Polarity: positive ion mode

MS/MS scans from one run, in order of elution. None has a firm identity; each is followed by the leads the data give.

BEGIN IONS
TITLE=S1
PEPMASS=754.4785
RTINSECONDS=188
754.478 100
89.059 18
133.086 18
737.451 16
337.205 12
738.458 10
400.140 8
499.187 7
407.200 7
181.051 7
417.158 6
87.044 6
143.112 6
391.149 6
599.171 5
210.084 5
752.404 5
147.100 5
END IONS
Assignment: Neutral losses: NH3 to 737.451. Small ions: 87.044 C4H7O2+.

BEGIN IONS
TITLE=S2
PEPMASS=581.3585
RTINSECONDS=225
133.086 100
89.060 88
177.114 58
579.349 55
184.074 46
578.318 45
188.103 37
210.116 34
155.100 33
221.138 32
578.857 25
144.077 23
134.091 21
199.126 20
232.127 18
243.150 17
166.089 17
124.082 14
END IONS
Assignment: Small ions: 144.077 C5H10N3O2+, 89.060 C4H9O2+. Often a marker: 89.060 (polyethylene glycol unit); isomers are possible.

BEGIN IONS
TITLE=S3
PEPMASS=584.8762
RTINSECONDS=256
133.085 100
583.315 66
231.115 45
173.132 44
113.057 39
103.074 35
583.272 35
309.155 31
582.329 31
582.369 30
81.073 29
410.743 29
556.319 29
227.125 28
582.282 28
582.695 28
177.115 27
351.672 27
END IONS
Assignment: Small ions: 173.132 C13H17+.

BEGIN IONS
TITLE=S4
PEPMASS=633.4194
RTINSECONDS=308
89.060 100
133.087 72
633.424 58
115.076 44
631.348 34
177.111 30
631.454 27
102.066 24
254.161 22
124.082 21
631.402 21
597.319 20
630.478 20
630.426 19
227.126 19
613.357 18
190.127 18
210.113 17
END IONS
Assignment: Small ions: 115.076 C6H11O2+, 102.066 C3H8N3O+, 89.060 C4H9O2+. Often a marker: 89.060 (polyethylene glycol unit); isomers are possible.
